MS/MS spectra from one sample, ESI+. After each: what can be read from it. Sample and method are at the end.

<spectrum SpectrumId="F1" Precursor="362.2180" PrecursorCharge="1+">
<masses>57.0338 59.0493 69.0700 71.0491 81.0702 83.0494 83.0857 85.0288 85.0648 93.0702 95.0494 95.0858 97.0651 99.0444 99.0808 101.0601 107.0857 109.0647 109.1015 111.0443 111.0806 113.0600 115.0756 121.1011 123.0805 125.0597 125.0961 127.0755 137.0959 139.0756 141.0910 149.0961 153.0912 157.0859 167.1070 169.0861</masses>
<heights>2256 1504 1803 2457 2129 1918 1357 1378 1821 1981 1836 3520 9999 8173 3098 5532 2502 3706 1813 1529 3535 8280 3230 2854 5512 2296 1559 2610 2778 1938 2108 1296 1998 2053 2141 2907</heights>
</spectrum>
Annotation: Ion C17H32NO7+, likely [M+NH4]+ of C17H28O7; structure open. Estimated probability 0.86. tR 7.0 min.
Peak assignments: 57.0338 C3H5O+; 59.0493 C3H7O+; 69.0700 C5H9+; 71.0491 C4H7O+; 81.0702 C6H9+; 83.0494 C5H7O+; 83.0857 C6H11+; 85.0288 C4H5O2+; 85.0648 C5H9O+; 93.0702 C7H9+; 95.0494 C6H7O+; 95.0858 C7H11+; 97.0651 C6H9O+; 99.0444 C5H7O2+; 99.0808 C6H11O+; 101.0601 C5H9O2+; 107.0857 C8H11+; 109.0647 C7H9O+; 109.1015 C8H13+; 111.0443 C6H7O2+; 111.0806 C7H11O+; 113.0600 C6H9O2+; 115.0756 C6H11O2+; 125.0597 C7H9O2+; 125.0961 C8H13O+; 127.0755 C7H11O2+; 139.0756 C8H11O2+; 141.0910 C8H13O2+; 149.0961 C10H13O+; 153.0912 C9H13O2+; 157.0859 C8H13O3+; 167.1070 C10H15O2+; 169.0861 C9H13O3+

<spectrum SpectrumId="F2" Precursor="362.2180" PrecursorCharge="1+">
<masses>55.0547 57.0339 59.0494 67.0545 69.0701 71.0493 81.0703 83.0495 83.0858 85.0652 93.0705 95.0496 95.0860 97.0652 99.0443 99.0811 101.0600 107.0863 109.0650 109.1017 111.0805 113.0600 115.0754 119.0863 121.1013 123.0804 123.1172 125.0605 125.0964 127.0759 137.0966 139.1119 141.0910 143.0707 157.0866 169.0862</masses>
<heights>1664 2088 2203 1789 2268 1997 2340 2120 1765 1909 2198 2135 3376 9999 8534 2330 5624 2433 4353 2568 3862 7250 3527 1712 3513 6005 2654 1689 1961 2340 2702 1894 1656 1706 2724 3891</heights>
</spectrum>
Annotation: Ion C17H32NO7+, likely [M+NH4]+ of C17H28O7; structure open. Estimated probability 0.86. tR 7.1 min.
Peak assignments: 55.0547 C4H7+; 57.0339 C3H5O+; 59.0494 C3H7O+; 67.0545 C5H7+; 69.0701 C5H9+; 71.0493 C4H7O+; 81.0703 C6H9+; 83.0495 C5H7O+; 83.0858 C6H11+; 85.0652 C5H9O+; 93.0705 C7H9+; 95.0496 C6H7O+; 95.0860 C7H11+; 97.0652 C6H9O+; 99.0443 C5H7O2+; 99.0811 C6H11O+; 101.0600 C5H9O2+; 107.0863 C8H11+; 109.0650 C7H9O+; 109.1017 C8H13+; 111.0805 C7H11O+; 113.0600 C6H9O2+; 115.0754 C6H11O2+; 119.0863 C9H11+; 123.1172 C9H15+; 125.0605 C7H9O2+; 125.0964 C8H13O+; 127.0759 C7H11O2+; 139.1119 C9H15O+; 141.0910 C8H13O2+; 143.0707 C7H11O3+; 157.0866 C8H13O3+; 169.0862 C9H13O3+

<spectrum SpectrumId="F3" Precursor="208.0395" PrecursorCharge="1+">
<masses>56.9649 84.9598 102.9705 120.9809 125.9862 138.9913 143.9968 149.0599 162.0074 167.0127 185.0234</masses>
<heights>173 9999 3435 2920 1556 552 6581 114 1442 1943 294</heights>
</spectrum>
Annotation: Reads as calcium adduct ion (CaC7H10N3O2+). Estimated probability 0.80. tR 7.2 min.

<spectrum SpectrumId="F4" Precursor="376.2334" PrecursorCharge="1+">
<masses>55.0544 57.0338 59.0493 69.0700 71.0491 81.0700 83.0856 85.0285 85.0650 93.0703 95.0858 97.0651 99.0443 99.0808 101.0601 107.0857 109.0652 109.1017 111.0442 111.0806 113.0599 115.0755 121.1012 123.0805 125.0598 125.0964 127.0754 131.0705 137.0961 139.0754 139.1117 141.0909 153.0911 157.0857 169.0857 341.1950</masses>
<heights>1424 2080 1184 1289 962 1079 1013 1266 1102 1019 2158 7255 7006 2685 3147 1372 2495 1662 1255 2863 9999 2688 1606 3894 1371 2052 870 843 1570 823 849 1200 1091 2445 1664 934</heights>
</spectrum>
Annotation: Tentative composition C18H34NO7+. Estimated probability 0.65. tR 7.0 min.
Peak assignments: 55.0544 C4H7+; 57.0338 C3H5O+; 59.0493 C3H7O+; 69.0700 C5H9+; 71.0491 C4H7O+; 81.0700 C6H9+; 83.0856 C6H11+; 85.0285 C4H5O2+; 85.0650 C5H9O+; 93.0703 C7H9+; 95.0858 C7H11+; 97.0651 C6H9O+; 99.0443 C5H7O2+; 99.0808 C6H11O+; 101.0601 C5H9O2+; 107.0857 C8H11+; 109.0652 C7H9O+; 109.1017 C8H13+; 111.0442 C6H7O2+; 111.0806 C7H11O+; 113.0599 C6H9O2+; 115.0755 C6H11O2+; 125.0598 C7H9O2+; 125.0964 C8H13O+; 127.0754 C7H11O2+; 131.0705 C6H11O3+; 139.0754 C8H11O2+; 139.1117 C9H15O+; 141.0909 C8H13O2+; 153.0911 C9H13O2+; 157.0857 C8H13O3+; 169.0857 C9H13O3+; 341.1950 C18H29O6+

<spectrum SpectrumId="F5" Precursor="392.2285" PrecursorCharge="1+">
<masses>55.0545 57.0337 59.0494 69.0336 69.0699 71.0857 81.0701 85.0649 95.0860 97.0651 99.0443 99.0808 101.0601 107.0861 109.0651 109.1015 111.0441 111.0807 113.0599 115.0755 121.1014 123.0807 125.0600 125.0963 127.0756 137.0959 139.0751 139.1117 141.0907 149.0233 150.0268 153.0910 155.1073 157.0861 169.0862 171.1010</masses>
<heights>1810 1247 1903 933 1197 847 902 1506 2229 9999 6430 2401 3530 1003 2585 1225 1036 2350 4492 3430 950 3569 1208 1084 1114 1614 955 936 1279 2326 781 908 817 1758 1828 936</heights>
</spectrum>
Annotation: Tentative composition C18H34NO8+. Estimated probability 0.64. tR 7.2 min.
Peak assignments: 55.0545 C4H7+; 57.0337 C3H5O+; 59.0494 C3H7O+; 69.0336 C4H5O+; 69.0699 C5H9+; 71.0857 C5H11+; 81.0701 C6H9+; 85.0649 C5H9O+; 95.0860 C7H11+; 97.0651 C6H9O+; 99.0443 C5H7O2+; 99.0808 C6H11O+; 101.0601 C5H9O2+; 107.0861 C8H11+; 109.0651 C7H9O+; 109.1015 C8H13+; 111.0441 C6H7O2+; 111.0807 C7H11O+; 113.0599 C6H9O2+; 115.0755 C6H11O2+; 125.0600 C7H9O2+; 125.0963 C8H13O+; 127.0756 C7H11O2+; 139.0751 C8H11O2+; 139.1117 C9H15O+; 141.0907 C8H13O2+; 149.0233 C8H5O3+; 153.0910 C9H13O2+; 155.1073 C9H15O2+; 157.0861 C8H13O3+; 169.0862 C9H13O3+; 171.1010 C9H15O3+

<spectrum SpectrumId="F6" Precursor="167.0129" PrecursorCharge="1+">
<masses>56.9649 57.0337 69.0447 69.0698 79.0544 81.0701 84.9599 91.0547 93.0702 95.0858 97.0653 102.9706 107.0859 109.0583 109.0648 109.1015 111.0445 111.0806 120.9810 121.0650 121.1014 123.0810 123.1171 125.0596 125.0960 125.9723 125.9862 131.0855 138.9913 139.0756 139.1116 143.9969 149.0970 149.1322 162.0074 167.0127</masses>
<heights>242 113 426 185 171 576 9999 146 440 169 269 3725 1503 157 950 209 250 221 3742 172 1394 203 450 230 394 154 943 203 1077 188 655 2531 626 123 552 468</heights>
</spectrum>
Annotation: Reads as inorganic or metal-containing ion. This scan alone may not settle the call. Estimated probability 0.78. tR 7.0 min.

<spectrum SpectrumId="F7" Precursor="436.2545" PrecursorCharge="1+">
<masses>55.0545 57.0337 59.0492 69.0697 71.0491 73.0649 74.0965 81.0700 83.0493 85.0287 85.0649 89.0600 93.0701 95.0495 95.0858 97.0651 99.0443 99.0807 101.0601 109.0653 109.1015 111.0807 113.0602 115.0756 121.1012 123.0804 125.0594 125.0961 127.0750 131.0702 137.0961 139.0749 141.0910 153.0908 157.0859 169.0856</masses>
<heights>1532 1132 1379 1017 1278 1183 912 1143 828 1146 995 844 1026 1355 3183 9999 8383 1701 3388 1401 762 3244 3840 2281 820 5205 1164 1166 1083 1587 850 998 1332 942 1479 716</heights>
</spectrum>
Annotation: Ion C20H38NO9+, likely [M+NH4]+ of C20H34O9; structure open. Estimated probability 0.85. tR 7.2 min.
Peak assignments: 55.0545 C4H7+; 57.0337 C3H5O+; 59.0492 C3H7O+; 69.0697 C5H9+; 71.0491 C4H7O+; 73.0649 C4H9O+; 81.0700 C6H9+; 83.0493 C5H7O+; 85.0287 C4H5O2+; 85.0649 C5H9O+; 89.0600 C4H9O2+; 93.0701 C7H9+; 95.0495 C6H7O+; 95.0858 C7H11+; 97.0651 C6H9O+; 99.0443 C5H7O2+; 99.0807 C6H11O+; 101.0601 C5H9O2+; 109.0653 C7H9O+; 109.1015 C8H13+; 111.0807 C7H11O+; 113.0602 C6H9O2+; 115.0756 C6H11O2+; 125.0594 C7H9O2+; 125.0961 C8H13O+; 127.0750 C7H11O2+; 131.0702 C6H11O3+; 139.0749 C8H11O2+; 141.0910 C8H13O2+; 153.0908 C9H13O2+; 157.0859 C8H13O3+; 169.0856 C9H13O3+

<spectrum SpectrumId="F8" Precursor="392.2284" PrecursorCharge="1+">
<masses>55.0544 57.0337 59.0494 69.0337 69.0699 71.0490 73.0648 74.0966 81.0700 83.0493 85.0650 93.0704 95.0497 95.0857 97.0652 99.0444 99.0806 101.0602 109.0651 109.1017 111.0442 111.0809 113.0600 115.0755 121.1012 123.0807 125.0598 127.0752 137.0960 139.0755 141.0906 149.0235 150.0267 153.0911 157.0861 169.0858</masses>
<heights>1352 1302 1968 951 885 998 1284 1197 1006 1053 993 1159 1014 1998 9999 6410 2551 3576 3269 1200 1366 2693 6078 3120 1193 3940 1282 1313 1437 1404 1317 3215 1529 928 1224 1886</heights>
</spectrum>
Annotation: Tentative composition C18H34NO8+. Estimated probability 0.64. tR 6.9 min.
Peak assignments: 55.0544 C4H7+; 57.0337 C3H5O+; 59.0494 C3H7O+; 69.0337 C4H5O+; 69.0699 C5H9+; 71.0490 C4H7O+; 73.0648 C4H9O+; 81.0700 C6H9+; 83.0493 C5H7O+; 85.0650 C5H9O+; 93.0704 C7H9+; 95.0497 C6H7O+; 95.0857 C7H11+; 97.0652 C6H9O+; 99.0444 C5H7O2+; 99.0806 C6H11O+; 101.0602 C5H9O2+; 109.0651 C7H9O+; 109.1017 C8H13+; 111.0442 C6H7O2+; 111.0809 C7H11O+; 113.0600 C6H9O2+; 115.0755 C6H11O2+; 125.0598 C7H9O2+; 127.0752 C7H11O2+; 139.0755 C8H11O2+; 141.0906 C8H13O2+; 149.0235 C8H5O3+; 153.0911 C9H13O2+; 157.0861 C8H13O3+; 169.0858 C9H13O3+

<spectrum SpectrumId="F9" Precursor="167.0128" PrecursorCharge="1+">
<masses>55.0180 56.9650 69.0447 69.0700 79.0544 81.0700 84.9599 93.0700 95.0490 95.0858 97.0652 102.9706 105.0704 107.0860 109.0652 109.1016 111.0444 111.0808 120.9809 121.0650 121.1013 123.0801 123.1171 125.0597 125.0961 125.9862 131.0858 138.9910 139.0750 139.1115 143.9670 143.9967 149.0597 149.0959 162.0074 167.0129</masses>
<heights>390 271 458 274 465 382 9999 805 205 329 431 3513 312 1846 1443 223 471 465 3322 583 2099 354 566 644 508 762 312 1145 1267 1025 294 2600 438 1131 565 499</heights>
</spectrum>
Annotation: Reads as inorganic or metal-containing ion. This scan alone may not settle the call. Estimated probability 0.78. tR 7.1 min.

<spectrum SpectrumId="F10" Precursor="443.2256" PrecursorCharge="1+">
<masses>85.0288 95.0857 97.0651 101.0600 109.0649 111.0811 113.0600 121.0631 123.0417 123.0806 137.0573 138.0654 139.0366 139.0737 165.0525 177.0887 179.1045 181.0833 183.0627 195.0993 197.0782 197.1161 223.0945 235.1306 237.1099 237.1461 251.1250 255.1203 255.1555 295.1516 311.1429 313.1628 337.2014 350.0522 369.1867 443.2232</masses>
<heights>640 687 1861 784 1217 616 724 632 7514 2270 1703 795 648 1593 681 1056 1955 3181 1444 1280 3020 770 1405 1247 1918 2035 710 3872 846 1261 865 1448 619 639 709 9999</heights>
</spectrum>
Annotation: Ion C20H36NaO9+, likely [M+Na]+ of C20H36O9; structure open. Estimated probability 0.72. tR 7.0 min.
Peak assignments: 85.0288 C4H5O2+; 95.0857 C7H11+; 97.0651 C6H9O+; 101.0600 C5H9O2+; 109.0649 C7H9O+; 111.0811 C7H11O+; 113.0600 C6H9O2+; 121.0631 C6H10NaO+; 123.0417 C5H8NaO2+; 137.0573 C6H10NaO2+; 139.0366 C5H8NaO3+; 139.0737 C6H12NaO2+; 165.0525 C7H10NaO3+; 177.0887 C9H14NaO2+; 179.1045 C9H16NaO2+; 181.0833 C8H14NaO3+; 183.0627 C7H12NaO4+; 195.0993 C9H16NaO3+; 197.0782 C8H14NaO4+; 197.1161 C9H18NaO3+; 223.0945 C10H16NaO4+; 235.1306 C12H20NaO3+; 237.1099 C11H18NaO4+; 237.1461 C12H22NaO3+; 251.1250 C12H20NaO4+; 255.1203 C11H20NaO5+; 295.1516 C14H24NaO5+; 313.1628 C14H26NaO6+; 337.2014 C19H29O5+; 443.2232 C20H36NaO9+ (precursor)

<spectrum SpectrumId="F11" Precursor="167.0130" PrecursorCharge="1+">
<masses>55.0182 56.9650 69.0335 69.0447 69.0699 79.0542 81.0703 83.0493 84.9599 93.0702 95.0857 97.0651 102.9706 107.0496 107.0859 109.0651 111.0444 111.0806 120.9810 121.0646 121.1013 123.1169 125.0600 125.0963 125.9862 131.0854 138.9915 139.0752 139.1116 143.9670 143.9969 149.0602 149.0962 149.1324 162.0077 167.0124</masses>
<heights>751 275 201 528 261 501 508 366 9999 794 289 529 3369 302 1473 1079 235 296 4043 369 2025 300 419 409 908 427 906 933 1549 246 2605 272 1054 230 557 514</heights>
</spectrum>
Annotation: Reads as inorganic or metal-containing ion. This scan alone may not settle the call. Estimated probability 0.78. tR 7.3 min.

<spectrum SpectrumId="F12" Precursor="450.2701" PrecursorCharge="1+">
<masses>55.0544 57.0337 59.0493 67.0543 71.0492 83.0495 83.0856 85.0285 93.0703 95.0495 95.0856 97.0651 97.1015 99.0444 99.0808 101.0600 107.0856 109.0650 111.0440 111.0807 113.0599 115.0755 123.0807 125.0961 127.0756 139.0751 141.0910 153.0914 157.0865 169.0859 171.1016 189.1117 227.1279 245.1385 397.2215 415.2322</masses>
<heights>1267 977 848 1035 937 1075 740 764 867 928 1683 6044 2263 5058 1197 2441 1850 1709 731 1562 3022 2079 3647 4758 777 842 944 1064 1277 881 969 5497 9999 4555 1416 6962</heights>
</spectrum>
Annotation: Tentative composition C21H40NO9+. tR 7.0 min.
Peak assignments: 55.0544 C4H7+; 57.0337 C3H5O+; 59.0493 C3H7O+; 67.0543 C5H7+; 71.0492 C4H7O+; 83.0495 C5H7O+; 83.0856 C6H11+; 85.0285 C4H5O2+; 93.0703 C7H9+; 95.0495 C6H7O+; 95.0856 C7H11+; 97.0651 C6H9O+; 97.1015 C7H13+; 99.0444 C5H7O2+; 99.0808 C6H11O+; 101.0600 C5H9O2+; 107.0856 C8H11+; 109.0650 C7H9O+; 111.0440 C6H7O2+; 111.0807 C7H11O+; 113.0599 C6H9O2+; 115.0755 C6H11O2+; 125.0961 C8H13O+; 127.0756 C7H11O2+; 139.0751 C8H11O2+; 141.0910 C8H13O2+; 153.0914 C9H13O2+; 157.0865 C8H13O3+; 169.0859 C9H13O3+; 171.1016 C9H15O3+; 189.1117 C9H17O4+; 227.1279 C12H19O4+; 245.1385 C12H21O5+; 397.2215 C21H33O7+; 415.2322 C21H35O8+

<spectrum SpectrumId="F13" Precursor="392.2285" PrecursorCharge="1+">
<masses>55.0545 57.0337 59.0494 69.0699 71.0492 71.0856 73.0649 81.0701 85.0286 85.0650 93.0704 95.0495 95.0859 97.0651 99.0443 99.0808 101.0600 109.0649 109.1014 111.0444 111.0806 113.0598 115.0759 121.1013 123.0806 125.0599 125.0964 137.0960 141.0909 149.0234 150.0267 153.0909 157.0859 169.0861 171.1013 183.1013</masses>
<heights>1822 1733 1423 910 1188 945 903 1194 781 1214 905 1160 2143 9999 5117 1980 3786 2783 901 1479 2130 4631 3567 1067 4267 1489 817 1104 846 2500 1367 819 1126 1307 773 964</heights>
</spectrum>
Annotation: Tentative composition C18H34NO8+. Estimated probability 0.64. tR 7.1 min.
Peak assignments: 55.0545 C4H7+; 57.0337 C3H5O+; 59.0494 C3H7O+; 69.0699 C5H9+; 71.0492 C4H7O+; 71.0856 C5H11+; 73.0649 C4H9O+; 81.0701 C6H9+; 85.0286 C4H5O2+; 85.0650 C5H9O+; 93.0704 C7H9+; 95.0495 C6H7O+; 95.0859 C7H11+; 97.0651 C6H9O+; 99.0443 C5H7O2+; 99.0808 C6H11O+; 101.0600 C5H9O2+; 109.0649 C7H9O+; 109.1014 C8H13+; 111.0444 C6H7O2+; 111.0806 C7H11O+; 113.0598 C6H9O2+; 115.0759 C6H11O2+; 125.0599 C7H9O2+; 125.0964 C8H13O+; 141.0909 C8H13O2+; 149.0234 C8H5O3+; 153.0909 C9H13O2+; 157.0859 C8H13O3+; 169.0861 C9H13O3+; 171.1013 C9H15O3+; 183.1013 C10H15O3+

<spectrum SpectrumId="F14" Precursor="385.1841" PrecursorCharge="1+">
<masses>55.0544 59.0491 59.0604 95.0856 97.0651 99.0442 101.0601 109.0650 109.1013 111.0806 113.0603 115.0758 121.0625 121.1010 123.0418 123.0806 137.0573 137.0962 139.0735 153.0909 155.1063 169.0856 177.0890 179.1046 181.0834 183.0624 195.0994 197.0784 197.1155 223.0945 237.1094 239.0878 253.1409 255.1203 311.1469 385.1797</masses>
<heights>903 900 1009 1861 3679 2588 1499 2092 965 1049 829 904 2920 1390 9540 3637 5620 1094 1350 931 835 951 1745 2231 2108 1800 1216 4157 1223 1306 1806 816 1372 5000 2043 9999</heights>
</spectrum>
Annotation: Losses from the precursor: C5H8O4 to 253.1409. Fragments with one fitting formula: 115.0758 C6H11O2+, 113.0603 C6H9O2+, 111.0806 C7H11O+, 109.1013 C8H13+, 109.0650 C7H9O+, 101.0601 C5H9O2+, 99.0442 C5H7O2+, 97.0651 C6H9O+, 95.0856 C7H11+, 59.0604 C2H7N2+, 59.0491 C3H7O+, 55.0544 C4H7+. Formula candidates: C17H30NaO8+, score 0.28. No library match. tR 7.0 min.

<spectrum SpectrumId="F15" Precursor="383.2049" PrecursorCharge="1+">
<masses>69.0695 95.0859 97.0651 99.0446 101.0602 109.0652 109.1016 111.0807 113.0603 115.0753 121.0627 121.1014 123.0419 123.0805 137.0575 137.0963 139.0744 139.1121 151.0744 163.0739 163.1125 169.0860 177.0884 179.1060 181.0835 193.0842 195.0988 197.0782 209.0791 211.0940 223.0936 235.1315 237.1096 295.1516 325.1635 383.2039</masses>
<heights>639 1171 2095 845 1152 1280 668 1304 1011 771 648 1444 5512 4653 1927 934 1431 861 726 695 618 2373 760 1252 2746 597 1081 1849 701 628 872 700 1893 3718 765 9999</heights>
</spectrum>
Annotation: Tentatively Tributyl citrate, CCCCOC(=O)CC(O)(CC(=O)OCCCC)C(=O)OCCCC (C18H32O7, [M+Na]+). The call may need more than this one scan. Estimated probability 0.51. tR 7.2 min.
Peak assignments: 69.0695 C5H9+; 95.0859 C7H11+; 97.0651 C6H9O+; 99.0446 C5H7O2+; 101.0602 C5H9O2+; 109.0652 C7H9O+; 109.1016 C8H13+; 111.0807 C7H11O+; 113.0603 C6H9O2+; 115.0753 C6H11O2+; 121.0627 C6H10NaO+; 123.0419 C5H8NaO2+; 137.0575 C6H10NaO2+; 139.1121 C9H15O+; 163.0739 C8H12NaO2+; 163.1125 C11H15O+; 169.0860 C9H13O3+; 177.0884 C9H14NaO2+; 179.1060 C11H15O2+; 181.0835 C8H14NaO3+; 193.0842 C9H14NaO3+; 195.0988 C9H16NaO3+; 197.0782 C8H14NaO4+; 209.0791 C9H14NaO4+; 211.0940 C9H16NaO4+; 223.0936 C10H16NaO4+; 235.1315 C12H20NaO3+; 237.1096 C11H18NaO4+; 295.1516 C14H24NaO5+; 325.1635 C15H26NaO6+; 383.2039 C18H32NaO7+ (precursor)
Structure candidates for C18H32O7 [M+Na]+, most likely first: Tributyl citrate, CCCCOC(=O)CC(O)(CC(=O)OCCCC)C(=O)OCCCC (51%); other (49%)

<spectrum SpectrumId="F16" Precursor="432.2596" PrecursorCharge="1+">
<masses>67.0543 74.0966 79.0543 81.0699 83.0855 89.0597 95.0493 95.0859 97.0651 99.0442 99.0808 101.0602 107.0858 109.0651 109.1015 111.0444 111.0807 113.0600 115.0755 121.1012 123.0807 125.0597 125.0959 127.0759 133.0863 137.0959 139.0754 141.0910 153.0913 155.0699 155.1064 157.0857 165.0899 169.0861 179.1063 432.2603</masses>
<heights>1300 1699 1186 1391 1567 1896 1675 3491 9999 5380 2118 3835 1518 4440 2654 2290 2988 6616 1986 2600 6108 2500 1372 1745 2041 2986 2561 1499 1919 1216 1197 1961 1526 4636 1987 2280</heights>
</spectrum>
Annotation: Ion C21H38NO8+, likely [M+NH4]+ of C21H34O8; structure open. Estimated probability 0.79. tR 7.3 min.
Peak assignments: 67.0543 C5H7+; 79.0543 C6H7+; 81.0699 C6H9+; 83.0855 C6H11+; 89.0597 C4H9O2+; 95.0493 C6H7O+; 95.0859 C7H11+; 97.0651 C6H9O+; 99.0442 C5H7O2+; 99.0808 C6H11O+; 101.0602 C5H9O2+; 107.0858 C8H11+; 109.0651 C7H9O+; 109.1015 C8H13+; 111.0444 C6H7O2+; 111.0807 C7H11O+; 113.0600 C6H9O2+; 115.0755 C6H11O2+; 125.0597 C7H9O2+; 125.0959 C8H13O+; 127.0759 C7H11O2+; 133.0863 C6H13O3+; 139.0754 C8H11O2+; 141.0910 C8H13O2+; 153.0913 C9H13O2+; 155.0699 C8H11O3+; 155.1064 C9H15O2+; 157.0857 C8H13O3+; 169.0861 C9H13O3+; 179.1063 C11H15O2+; 432.2603 C21H38NO8+ (precursor)

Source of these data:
Mass spectrometer: Q Exactive
Study design: An interlaboratory ring trial of non-targeted LC-MS/MS for dissolved organic matter. Seawater DOM extract was mixed with different proportions of Synechococcus algal extract and compared with an algae-only sample and a process blank with standards.
Run type: blank
Method: positive mode, Q Exactive, MS2 DDA
Data set: DOM LCMS Interlab Ring Trial - Lab 2
